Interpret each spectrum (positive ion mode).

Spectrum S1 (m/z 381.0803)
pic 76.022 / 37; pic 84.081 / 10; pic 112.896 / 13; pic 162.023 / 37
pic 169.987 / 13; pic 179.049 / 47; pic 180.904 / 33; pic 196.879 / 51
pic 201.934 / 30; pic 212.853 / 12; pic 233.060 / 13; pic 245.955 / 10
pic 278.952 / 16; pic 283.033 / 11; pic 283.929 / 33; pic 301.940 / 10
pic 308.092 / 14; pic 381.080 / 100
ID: Reads as inorganic or metal-containing ion. A better scan would help confirm this. (p = 0.78). Observed at 17 s.

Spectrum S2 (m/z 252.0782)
pic 119.011 / 3; pic 120.966 / 15; pic 126.022 / 4; pic 149.015 / 75 "C5H6N2NaS+"
pic 150.018 / 3; pic 154.942 / 6; pic 162.977 / 3; pic 165.010 / 100 "C5H6N2NaOS+"
pic 166.013 / 3; pic 172.953 / 7; pic 178.041 / 67 "C6H9N3NaS+"; pic 180.904 / 10
pic 182.991 / 3; pic 192.057 / 33 "C7H11N3NaS+"; pic 193.005 / 11 "C6H6N2NaO2S+"; pic 208.055 / 5
pic 208.088 / 43 "C8H15N3NaS+"; pic 252.078 / 84 "precursor"
ID: [M+Na]+ of C9H15N3O2S; best candidate, uncertain: Ergothioneine, C[N+](C)(C)C(Cc1cnc([S-])[nH]1)C(=O)O. Class: Carboxylic acids and derivatives. (p = 0.50). Observed at 17 s.
Chance of each structure for C9H15N3O2S [M+Na]+: 0.50 Ergothioneine, C[N+](C)(C)C(Cc1cnc([S-])[nH]1)C(=O)O | 0.50 other

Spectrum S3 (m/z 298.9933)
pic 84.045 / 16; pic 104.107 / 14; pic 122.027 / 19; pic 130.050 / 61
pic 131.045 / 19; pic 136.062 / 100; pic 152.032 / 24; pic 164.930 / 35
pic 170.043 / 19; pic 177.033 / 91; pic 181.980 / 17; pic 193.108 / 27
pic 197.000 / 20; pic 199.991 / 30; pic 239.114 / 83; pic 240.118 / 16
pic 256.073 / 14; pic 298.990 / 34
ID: Low-mass fragments fit 84.045 C4H6NO+. Often a marker: 84.045 (glutamate or glutamine fragment); isomers are possible. Formula: undetermined. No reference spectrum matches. Observed at 19 s.

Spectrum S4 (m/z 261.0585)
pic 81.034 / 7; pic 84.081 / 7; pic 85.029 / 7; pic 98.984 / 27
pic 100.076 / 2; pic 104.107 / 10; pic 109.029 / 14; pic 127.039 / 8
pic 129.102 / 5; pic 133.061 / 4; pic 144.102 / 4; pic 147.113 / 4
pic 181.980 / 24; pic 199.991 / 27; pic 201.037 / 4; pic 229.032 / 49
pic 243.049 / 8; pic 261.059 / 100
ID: Neutral losses: H2O to 243.049, CH4O to 229.032. Low-mass fragments fit 109.029 C6H5O2+, 85.029 C4H5O2+, 81.034 C5H5O+. Formula: undetermined. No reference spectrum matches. Observed at 19 s.

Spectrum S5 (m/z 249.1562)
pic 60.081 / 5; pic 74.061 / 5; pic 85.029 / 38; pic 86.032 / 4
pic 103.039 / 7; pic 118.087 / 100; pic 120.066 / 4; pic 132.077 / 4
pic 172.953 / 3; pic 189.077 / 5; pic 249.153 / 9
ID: Low-mass fragments fit 118.087 C5H12NO2+, 85.029 C4H5O2+, 60.081 C3H10N+. Often a marker: 85.029 (the acylcarnitine marker); isomers are possible. Ranked ion formulas (unconfirmed): C9H21N4O4+ (76% of fragment height). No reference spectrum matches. Observed at 19 s.

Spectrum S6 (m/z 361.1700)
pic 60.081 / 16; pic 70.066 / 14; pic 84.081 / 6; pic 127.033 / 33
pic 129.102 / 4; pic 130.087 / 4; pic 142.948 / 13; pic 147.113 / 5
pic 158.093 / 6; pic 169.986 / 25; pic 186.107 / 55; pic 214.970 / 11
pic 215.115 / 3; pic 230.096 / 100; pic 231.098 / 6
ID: Low-mass fragments fit 158.093 C6H12N3O2+, 84.081 C5H10N+, 70.066 C4H8N+, 60.081 C3H10N+. Ranked ion formulas (unconfirmed): C18H25N4O2S+ (66% of fragment height). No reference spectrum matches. Observed at 19 s.

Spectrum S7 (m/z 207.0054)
pic 53.039 / 21 "C4H5+"; pic 60.081 / 21; pic 81.034 / 69 "C5H5O+"; pic 84.045 / 14
pic 84.081 / 5; pic 85.029 / 73 "C4H5O2+"; pic 86.032 / 25; pic 87.033 / 39
pic 98.984 / 16 "H4O4P+"; pic 99.044 / 23 "C5H7O2+"; pic 109.029 / 100 "C6H5O2+"; pic 127.039 / 20 "C6H7O3+"
pic 142.032 / 42; pic 146.982 / 31; pic 147.055 / 14; pic 151.977 / 19
pic 184.013 / 4; pic 207.006 / 14 "precursor"
ID: Best ion formula, uncertain: C6H8O6P+. (p = 0.62). Observed at 20 s.

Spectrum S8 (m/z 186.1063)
pic 60.081 / 16 "C3H10N+"; pic 70.066 / 6 "C4H8N+"; pic 94.065 / 3 "C6H8N+"; pic 98.984 / 2
pic 113.964 / 2; pic 122.060 / 2; pic 127.033 / 59 "C5H7N2S+"; pic 128.037 / 2
pic 138.055 / 3; pic 140.071 / 10; pic 144.066 / 2; pic 168.066 / 4
pic 186.106 / 100 "precursor"
ID: The ion is C8H16N3S+. A better scan would help confirm this. (p = 0.97). Observed at 20 s.
Chance of each structure for C8H16N3S [M]+: 0.06 C[N+](C)(C)CCc1csc(N)n1 (in silico) | 0.05 C[N+](C)(C)CCSc1ncc[nH]1 (in silico) | 0.89 other

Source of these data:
Source: Mus musculus
Mass spectrometer: Q Exactive
This injection: sex: female; material: vagina; method: C18 reverse phase, positive ESI, Q Exactive; extract: methanol-water (1:1)
Data set: ABX 3D Mouse Plates 17-21
Keywords: Antibiotics, mouse models
Accession: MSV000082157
